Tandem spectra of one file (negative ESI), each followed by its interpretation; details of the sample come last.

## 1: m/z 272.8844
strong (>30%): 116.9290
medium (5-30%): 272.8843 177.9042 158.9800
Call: Likely inorganic or metal-containing ion. Retention time: 185 s. CE 30.

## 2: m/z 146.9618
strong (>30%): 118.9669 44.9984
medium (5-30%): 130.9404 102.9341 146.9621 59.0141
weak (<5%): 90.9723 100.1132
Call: Neutral losses: CO to 118.9669. Retention time: 186 s. CE 30.

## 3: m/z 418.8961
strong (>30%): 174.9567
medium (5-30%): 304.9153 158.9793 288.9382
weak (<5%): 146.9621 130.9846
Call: Likely inorganic or metal-containing ion. Retention time: 187 s. CE 30.

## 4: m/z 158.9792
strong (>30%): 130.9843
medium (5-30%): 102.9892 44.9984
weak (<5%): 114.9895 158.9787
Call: Reads as magnesium adduct ion (MgC3H3O6-). Retention time: 187 s. CE 30.

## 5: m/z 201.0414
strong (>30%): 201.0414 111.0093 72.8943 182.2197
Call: Ion formula probably C8H9O6-. Retention time: 187 s. CE 30.

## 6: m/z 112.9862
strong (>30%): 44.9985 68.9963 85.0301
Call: Ion formula C2F3O2-; adduct and structure open. Some main peaks are unassigned, so the spectrum may be mixed. Retention time: 187 s. CE 30.

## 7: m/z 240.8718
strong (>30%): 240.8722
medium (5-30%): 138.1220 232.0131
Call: Likely inorganic or metal-containing ion. This scan alone may not settle the call. Retention time: 187 s. CE 30.

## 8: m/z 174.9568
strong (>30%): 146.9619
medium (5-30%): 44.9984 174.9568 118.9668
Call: Likely inorganic or metal-containing ion. Retention time: 188 s. CE 30.

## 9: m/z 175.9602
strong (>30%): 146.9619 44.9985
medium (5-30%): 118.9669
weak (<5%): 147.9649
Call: Likely inorganic or metal-containing ion. Retention time: 188 s. CE 30.

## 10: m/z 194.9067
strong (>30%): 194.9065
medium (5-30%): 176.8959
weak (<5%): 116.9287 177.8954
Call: Likely inorganic or metal-containing ion. Retention time: 188 s. CE 30.

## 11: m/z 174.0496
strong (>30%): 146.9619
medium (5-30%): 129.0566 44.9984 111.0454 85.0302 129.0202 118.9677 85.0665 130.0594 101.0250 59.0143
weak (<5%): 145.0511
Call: Ion formula C7H9O5-; adduct and structure open. What was isolated is the M+1 isotope of that ion. Retention time: 188 s. CE 30.

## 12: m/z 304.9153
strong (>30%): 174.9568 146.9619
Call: Likely inorganic or metal-containing ion. Retention time: 189 s. CE 30.

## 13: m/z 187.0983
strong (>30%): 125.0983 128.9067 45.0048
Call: Likely formula C9H16O4 ([M-H]-, ion C9H15O4-). The spectrum may be mixed. Retention time: 189 s. CE 30.

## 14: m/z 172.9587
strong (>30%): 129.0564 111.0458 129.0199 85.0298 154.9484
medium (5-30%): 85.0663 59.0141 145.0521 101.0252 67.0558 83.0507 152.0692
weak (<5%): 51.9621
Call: Neutral losses: H2O to 154.9484. The spectrum may be mixed. Retention time: 189 s. CE 30.

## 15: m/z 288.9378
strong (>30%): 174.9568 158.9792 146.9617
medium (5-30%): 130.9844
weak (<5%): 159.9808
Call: Likely inorganic or metal-containing ion. Retention time: 189 s. CE 30.

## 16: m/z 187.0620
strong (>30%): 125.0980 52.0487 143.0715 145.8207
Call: Ion formula C8H11O5-; adduct and structure open. This scan alone may not settle the call. Some main peaks are unassigned, so the spectrum may be mixed. Retention time: 189 s. CE 30.

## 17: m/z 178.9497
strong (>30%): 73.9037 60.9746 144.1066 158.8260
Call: Likely inorganic or metal-containing ion. The spectrum may be mixed. Retention time: 189 s. CE 30.

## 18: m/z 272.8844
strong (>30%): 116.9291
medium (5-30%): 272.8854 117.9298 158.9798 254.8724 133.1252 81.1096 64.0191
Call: Likely inorganic or metal-containing ion. Retention time: 190 s. CE 30.

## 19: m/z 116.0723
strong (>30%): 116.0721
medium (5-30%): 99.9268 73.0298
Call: Ion formula C5H10NO2-; adduct and structure open. This scan alone may not settle the call. Retention time: 190 s. CE 30.

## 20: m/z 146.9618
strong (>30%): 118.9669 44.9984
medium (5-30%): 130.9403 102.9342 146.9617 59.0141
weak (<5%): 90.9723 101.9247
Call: Likely inorganic or metal-containing ion. This scan alone may not settle the call. Retention time: 191 s. CE 30.

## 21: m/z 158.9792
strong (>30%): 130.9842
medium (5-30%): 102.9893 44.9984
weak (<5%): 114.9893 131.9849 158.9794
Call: Reads as magnesium adduct ion (MgC3H3O6-). Retention time: 191 s. CE 30.

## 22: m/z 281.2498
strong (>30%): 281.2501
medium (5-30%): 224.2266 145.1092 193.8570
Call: Ion formula probably C18H33O2-. Retention time: 191 s. CE 30.

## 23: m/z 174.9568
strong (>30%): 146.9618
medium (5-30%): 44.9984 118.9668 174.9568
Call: Likely inorganic or metal-containing ion. Retention time: 192 s. CE 30.

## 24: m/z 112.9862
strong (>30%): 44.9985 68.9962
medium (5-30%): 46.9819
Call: Ion formula C2F3O2-; adduct and structure open. Some main peaks are unassigned, so the spectrum may be mixed. Retention time: 192 s. CE 30.

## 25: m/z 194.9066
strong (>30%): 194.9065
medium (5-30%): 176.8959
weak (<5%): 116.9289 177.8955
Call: Likely inorganic or metal-containing ion. Retention time: 192 s. CE 30.

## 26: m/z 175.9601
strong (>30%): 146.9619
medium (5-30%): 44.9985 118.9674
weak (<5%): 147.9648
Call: Likely inorganic or metal-containing ion. Retention time: 192 s. CE 30.

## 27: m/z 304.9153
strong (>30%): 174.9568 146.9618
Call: Likely inorganic or metal-containing ion. This scan alone may not settle the call. Retention time: 193 s. CE 30.

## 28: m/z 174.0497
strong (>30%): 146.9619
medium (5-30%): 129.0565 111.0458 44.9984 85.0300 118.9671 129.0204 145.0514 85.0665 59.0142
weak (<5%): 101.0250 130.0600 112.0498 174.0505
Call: Ion formula C7H9O5-; adduct and structure open. What was isolated is the M+1 isotope of that ion. Retention time: 193 s. CE 30.

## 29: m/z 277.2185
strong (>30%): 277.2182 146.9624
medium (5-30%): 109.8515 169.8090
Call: Ion formula probably C18H29O2-. Retention time: 193 s. CE 30.

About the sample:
Instrument: Thermo Orbitrap Exploris 120
Study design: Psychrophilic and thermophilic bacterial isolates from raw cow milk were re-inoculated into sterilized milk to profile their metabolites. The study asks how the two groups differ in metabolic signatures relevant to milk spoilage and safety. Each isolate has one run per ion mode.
Sample metadata: group: psychrophile; strain: isolate A40; material: sterilized milk culture; method: negative ion mode; treatment: psychrophilic isolate inoculated, 6.5 C for 10 days
Title: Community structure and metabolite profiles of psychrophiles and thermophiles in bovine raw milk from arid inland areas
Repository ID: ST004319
